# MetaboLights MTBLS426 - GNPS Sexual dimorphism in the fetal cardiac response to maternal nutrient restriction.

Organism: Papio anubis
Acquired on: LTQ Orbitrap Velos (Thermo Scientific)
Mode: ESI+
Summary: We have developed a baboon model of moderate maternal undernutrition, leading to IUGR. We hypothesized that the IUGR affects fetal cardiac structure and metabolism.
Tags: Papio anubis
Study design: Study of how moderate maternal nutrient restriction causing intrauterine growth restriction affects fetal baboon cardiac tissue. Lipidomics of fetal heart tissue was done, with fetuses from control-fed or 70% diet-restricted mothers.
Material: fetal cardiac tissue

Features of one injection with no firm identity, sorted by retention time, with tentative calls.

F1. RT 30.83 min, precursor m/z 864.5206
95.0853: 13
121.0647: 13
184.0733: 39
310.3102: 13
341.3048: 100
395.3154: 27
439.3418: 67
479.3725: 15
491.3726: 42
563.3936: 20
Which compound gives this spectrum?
By mass alone: 95.0853 C7H11+. No formula scored well. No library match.

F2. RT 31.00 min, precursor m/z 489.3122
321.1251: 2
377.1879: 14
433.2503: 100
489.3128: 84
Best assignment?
C29H46O4P+; most likely C29H45O4P as [M+H]+. No structure assigned.
Candidates for C29H45O4P [M+H]+, with the chance of each: 0.27 bis(2,4-ditert-butylphenyl) methyl phosphate, COP(=O)(Oc1ccc(C(C)(C)C)cc1C(C)(C)C)Oc1ccc(C(C)(C)C)cc1C(C)(C)C | 0.73 something else
Peaks: m/z 377.1879 C21H30O4P+ | m/z 433.2503 C25H38O4P+ loss of C4H8 | m/z 489.3128 C29H46O4P+ (precursor)

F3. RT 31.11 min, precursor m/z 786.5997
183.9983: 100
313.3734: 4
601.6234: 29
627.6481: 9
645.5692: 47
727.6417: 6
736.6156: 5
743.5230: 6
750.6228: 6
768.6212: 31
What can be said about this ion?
Tentative composition C44H85NO8P+. Much of the strong signal is not assigned to this ion.

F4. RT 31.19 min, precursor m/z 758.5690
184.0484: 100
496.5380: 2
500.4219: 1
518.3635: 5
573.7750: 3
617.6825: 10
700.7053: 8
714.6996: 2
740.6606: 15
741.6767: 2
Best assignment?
Tentative composition C42H81NO8P+.
Peaks: m/z 518.3635 C27H53NO6P+

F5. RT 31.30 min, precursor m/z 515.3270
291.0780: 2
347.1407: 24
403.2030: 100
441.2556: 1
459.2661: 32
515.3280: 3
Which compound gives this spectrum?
C31H48O4P+; most likely C31H47O4P as [M+H]+. No structure assigned.
Peaks: m/z 347.1407 C19H24O4P+ | m/z 403.2030 C23H32O4P+ | m/z 459.2661 C27H40O4P+ loss of C4H8 | m/z 515.3280 C31H48O4P+ (precursor)

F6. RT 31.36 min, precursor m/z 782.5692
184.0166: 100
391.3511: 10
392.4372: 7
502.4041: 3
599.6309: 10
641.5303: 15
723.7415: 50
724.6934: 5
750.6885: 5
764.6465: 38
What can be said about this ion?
A weak lead: PC 36:4, C44H80NO8P, [M+H]+.
Peaks: m/z 184.0166 C7H7NO3P+

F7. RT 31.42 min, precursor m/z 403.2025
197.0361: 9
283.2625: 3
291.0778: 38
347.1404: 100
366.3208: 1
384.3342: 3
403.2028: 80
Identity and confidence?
Tentative composition C23H32O4P+.
Candidates for C23H31O4P [M+H]+, with the chance of each: 0.31 Cc1cc2c(c(C(C)(C)C)c1)OP(=O)(O)Oc1c(cc(C)cc1C(C)(C)C)C2 | 0.69 something else
Peaks: m/z 197.0361 C9H10O3P+ | m/z 291.0778 C15H16O4P+ | m/z 347.1404 C19H24O4P+ loss of C4H8 | m/z 403.2028 C23H32O4P+ (precursor)

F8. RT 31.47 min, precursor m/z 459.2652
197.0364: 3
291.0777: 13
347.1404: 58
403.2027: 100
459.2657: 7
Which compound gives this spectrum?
Tentative composition C27H40O4P+.
Peaks: m/z 291.0777 C15H16O4P+ | m/z 347.1404 C19H24O4P+ | m/z 403.2027 C23H32O4P+ loss of C4H8 | m/z 459.2657 C27H40O4P+ (precursor)

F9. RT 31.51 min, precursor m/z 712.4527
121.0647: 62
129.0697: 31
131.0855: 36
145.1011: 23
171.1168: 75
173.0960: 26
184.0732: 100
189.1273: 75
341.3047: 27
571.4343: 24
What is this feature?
Tentative composition C38H67NO9P+.
Peaks: m/z 121.0647 C8H9O+ | m/z 129.0697 C10H9+ | m/z 131.0855 C10H11+ | m/z 145.1011 C11H13+ | m/z 171.1168 C13H15+ | m/z 173.0960 C12H13O+ | m/z 184.0732 C5H15NO4P+ | m/z 189.1273 C13H17O+ | m/z 341.3047 C21H41O3+ | m/z 571.4343 C36H59O5+

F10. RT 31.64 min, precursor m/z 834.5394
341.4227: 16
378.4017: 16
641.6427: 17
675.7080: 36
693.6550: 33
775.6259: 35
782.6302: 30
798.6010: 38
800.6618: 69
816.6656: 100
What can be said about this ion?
Tentative composition C43H79NO12P+. The selected precursor is its M+2 isotope peak.

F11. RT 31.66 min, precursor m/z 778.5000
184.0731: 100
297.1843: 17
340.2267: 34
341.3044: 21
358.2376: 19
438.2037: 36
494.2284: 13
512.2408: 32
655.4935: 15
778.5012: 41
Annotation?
Tentative composition C43H73NO9P+.
Peaks: m/z 184.0731 C5H15NO4P+ | m/z 297.1843 C20H25O2+ | m/z 341.3044 C21H41O3+ | m/z 358.2376 C22H32NO3+ | m/z 438.2037 C22H33NO6P+ | m/z 494.2284 C25H37NO7P+ | m/z 512.2408 C25H39NO8P+ | m/z 655.4935 C41H67O6+ | m/z 778.5012 C43H73NO9P+ (precursor)

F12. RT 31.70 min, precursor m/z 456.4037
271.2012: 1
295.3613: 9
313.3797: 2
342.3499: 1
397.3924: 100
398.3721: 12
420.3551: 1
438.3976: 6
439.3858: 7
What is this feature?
Tentative composition C27H54NO4+.
Candidates for C27H50O4 [M+NH4]+, with the chance of each: 0.09 3-docosoxycarbonylbut-3-enoic acid, C=C(CC(=O)O)C(=O)OCCCCCCCCCCCCCCCCCCCCCC | 0.91 something else

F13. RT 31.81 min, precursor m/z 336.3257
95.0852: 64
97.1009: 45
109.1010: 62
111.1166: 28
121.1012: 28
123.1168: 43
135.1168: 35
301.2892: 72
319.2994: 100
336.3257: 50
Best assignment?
A weak lead: FA 22:2 amide, C22H41NO, [M+H]+.
Peaks: m/z 95.0852 C7H11+ | m/z 97.1009 C7H13+ | m/z 109.1010 C8H13+ | m/z 111.1166 C8H15+ | m/z 121.1012 C9H13+ | m/z 123.1168 C9H15+ | m/z 135.1168 C10H15+ | m/z 301.2892 C22H37+ loss of H2O + NH3 | m/z 319.2994 C22H39O+ loss of NH3 | m/z 336.3257 C22H42NO+ (precursor)

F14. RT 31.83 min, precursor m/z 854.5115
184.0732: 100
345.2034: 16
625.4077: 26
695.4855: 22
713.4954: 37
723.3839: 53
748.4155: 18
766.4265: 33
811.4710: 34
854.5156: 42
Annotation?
Tentative composition C43H78NNaO12P+. Another ion of the same compound would help confirm this.
Peaks: m/z 713.4954 C41H70NaO8+ | m/z 723.3839 C36H61NaO11P+ | m/z 766.4265 C38H66NNaO11P+ loss of C5H12O | m/z 811.4710 C41H73NaO12P+ loss of C2H5N | m/z 854.5156 C43H78NNaO12P+ (precursor)

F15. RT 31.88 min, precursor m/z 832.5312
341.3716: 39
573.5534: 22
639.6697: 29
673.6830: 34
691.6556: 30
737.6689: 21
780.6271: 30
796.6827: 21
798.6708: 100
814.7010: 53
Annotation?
Tentative composition C43H79NO12P+. This scan alone may not settle the call. Much of the strong signal is not assigned to this ion.

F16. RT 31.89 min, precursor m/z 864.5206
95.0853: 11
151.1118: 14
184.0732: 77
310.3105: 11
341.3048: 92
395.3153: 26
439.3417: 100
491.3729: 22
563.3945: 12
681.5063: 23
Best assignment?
By mass alone: 95.0853 C7H11+. No formula scored well. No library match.

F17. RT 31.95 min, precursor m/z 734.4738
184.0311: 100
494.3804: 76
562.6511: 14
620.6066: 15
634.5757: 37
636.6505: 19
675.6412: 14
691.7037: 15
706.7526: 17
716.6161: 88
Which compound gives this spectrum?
Tentative composition C41H69NO8P+.

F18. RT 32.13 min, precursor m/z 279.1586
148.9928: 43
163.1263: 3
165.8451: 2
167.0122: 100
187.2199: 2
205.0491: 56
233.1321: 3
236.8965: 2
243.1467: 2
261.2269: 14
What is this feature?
Composition C16H23O4+; not identified further. This scan alone may not settle the call. Much of the strong signal is not assigned to this ion.

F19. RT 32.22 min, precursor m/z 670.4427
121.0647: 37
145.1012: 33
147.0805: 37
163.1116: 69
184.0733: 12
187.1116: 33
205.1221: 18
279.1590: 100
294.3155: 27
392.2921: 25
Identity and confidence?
Tentative composition C36H65NO8P+.
Peaks: m/z 121.0647 C8H9O+ | m/z 145.1012 C11H13+ | m/z 147.0805 C10H11O+ | m/z 163.1116 C11H15O+ | m/z 184.0733 C5H15NO4P+ | m/z 187.1116 C13H15O+ | m/z 205.1221 C13H17O2+ | m/z 279.1590 C16H23O4+ | m/z 294.3155 C20H40N+ | m/z 392.2921 C20H43NO4P+

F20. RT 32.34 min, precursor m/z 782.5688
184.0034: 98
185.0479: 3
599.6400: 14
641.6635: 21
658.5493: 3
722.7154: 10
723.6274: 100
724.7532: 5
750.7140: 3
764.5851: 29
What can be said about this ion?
Tentative composition C44H81NO8P+. Much of the strong signal is not assigned to this ion.

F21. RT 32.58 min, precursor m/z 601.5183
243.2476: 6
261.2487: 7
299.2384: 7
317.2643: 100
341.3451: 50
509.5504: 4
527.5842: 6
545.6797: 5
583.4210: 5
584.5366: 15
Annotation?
Composition C39H69O4+; not identified further. This scan alone may not settle the call. Much of the strong signal is not assigned to this ion.

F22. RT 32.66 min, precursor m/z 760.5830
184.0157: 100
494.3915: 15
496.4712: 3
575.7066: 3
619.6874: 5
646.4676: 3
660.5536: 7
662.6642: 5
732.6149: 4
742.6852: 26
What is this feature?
Probably PC 34:1, C42H82NO8P, as [M+H]+.
Peaks: m/z 184.0157 C7H7NO3P+ | m/z 660.5536 C41H74NO5+

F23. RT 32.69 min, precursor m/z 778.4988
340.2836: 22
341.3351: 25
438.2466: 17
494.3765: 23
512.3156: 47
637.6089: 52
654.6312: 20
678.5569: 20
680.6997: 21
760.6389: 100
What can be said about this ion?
Tentative composition C43H73NO9P+. This scan alone may not settle the call. Much of the strong signal is not assigned to this ion.

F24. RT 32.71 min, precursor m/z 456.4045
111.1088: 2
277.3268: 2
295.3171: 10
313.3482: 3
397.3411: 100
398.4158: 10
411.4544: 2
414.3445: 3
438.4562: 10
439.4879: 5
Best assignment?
Composition C27H54NO4+; not identified further. This scan alone may not settle the call. Much of the strong signal is not assigned to this ion.

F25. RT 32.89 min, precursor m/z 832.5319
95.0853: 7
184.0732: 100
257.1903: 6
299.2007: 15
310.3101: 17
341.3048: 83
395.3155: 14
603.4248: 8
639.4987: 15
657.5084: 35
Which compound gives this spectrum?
[M+H]+ of C43H78NO12P; a weak lead is CCCCCCCCCCCCCCCCCC(=O)OCC(COP(=O)(O)OCCN)OC(=O)CCCC=CCC1C2CC(OO2)C1C=CC(CCCCC)OO or something close to it.
Candidates for C43H78NO12P [M+H]+, with the chance of each: 0.07 CCCCCCCCCCCCCCCCCC(=O)OCC(COP(=O)(O)OCCN)OC(=O)CCCC=CCC1C2CC(OO2)C1C=CC(CCCCC)OO | 0.04 CCCCCCCCC=CCCCCCCCC(=O)OCC(COP(=O)(O)OCCN)OC(=O)CCCC=CCC1C(O)CC(O)OC1C=CC(O)CCCCC | 0.89 something else
Peaks: m/z 95.0853 C7H11+ | m/z 184.0732 C5H15NO4P+ | m/z 257.1903 C18H25O+ | m/z 299.2007 C20H27O2+ | m/z 310.3101 C20H40NO+ | m/z 341.3048 C21H41O3+ | m/z 395.3155 C24H43O4+

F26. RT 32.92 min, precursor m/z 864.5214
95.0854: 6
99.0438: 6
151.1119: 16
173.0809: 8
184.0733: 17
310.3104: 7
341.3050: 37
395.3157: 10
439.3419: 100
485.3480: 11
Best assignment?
By mass alone: 151.1119 C10H15O+, 95.0854 C7H11+. No formula scored well. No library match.

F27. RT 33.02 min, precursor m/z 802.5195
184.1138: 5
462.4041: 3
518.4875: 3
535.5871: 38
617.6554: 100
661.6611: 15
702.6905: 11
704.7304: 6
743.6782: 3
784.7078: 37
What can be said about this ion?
Composition C42H77NO11P+; not identified further. This scan alone may not settle the call. Much of the strong signal is not assigned to this ion.

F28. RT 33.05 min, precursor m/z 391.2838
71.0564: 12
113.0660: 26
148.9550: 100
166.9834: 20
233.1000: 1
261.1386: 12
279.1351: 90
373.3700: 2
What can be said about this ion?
Tentative composition C24H39O4+. This scan alone may not settle the call. Much of the strong signal is not assigned to this ion.

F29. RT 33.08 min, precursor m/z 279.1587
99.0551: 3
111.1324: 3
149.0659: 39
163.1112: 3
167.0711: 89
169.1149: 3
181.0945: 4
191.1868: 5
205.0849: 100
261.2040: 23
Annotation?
C16H23O4+; most likely C16H22O4 as [M+H]+. No structure assigned.
Peaks: m/z 167.0711 C9H11O3+ | m/z 205.0849 C12H13O3+ loss of C4H10O

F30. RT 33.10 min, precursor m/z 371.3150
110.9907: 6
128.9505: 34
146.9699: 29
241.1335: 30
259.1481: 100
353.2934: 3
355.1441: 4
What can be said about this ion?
Composition C22H43O4+; not identified further. This scan alone may not settle the call. Much of the strong signal is not assigned to this ion.

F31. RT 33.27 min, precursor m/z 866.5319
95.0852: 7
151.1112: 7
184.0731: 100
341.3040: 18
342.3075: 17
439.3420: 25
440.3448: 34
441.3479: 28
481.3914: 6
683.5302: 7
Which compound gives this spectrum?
A weak lead: PC 42:11;O2, C50H78NO10P, [M+H-H2O]+.
Peaks: m/z 95.0852 C7H11+ | m/z 151.1112 C10H15O+ | m/z 184.0731 C5H15NO4P+ | m/z 341.3040 C21H41O3+ | m/z 439.3420 C26H47O5+ | m/z 441.3479 C26H50O3P+

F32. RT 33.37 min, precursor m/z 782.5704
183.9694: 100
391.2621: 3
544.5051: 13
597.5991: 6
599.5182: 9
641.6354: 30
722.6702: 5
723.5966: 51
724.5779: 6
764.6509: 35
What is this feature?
Tentative composition C44H81NO8P+. This scan alone may not settle the call. Much of the strong signal is not assigned to this ion.

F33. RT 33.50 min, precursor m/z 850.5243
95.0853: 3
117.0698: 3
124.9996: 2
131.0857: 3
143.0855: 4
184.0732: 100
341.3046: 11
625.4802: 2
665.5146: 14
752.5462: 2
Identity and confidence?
Tentative composition C46H77NO11P+.
Peaks: m/z 184.0732 C5H15NO4P+ | m/z 341.3046 C21H41O3+

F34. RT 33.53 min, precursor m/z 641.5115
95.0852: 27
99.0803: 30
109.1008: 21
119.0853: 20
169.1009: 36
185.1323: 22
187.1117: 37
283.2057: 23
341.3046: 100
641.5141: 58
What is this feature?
C41H69O5+; most likely C41H70O6 as [M+H-H2O]+. No structure assigned.
Peaks: m/z 95.0852 C7H11+ | m/z 99.0803 C6H11O+ | m/z 109.1008 C8H13+ | m/z 119.0853 C9H11+ | m/z 169.1009 C13H13+ | m/z 185.1323 C14H17+ | m/z 187.1117 C13H15O+ | m/z 283.2057 C20H27O+ | m/z 341.3046 C21H41O3+ | m/z 641.5141 C41H69O5+ (precursor)
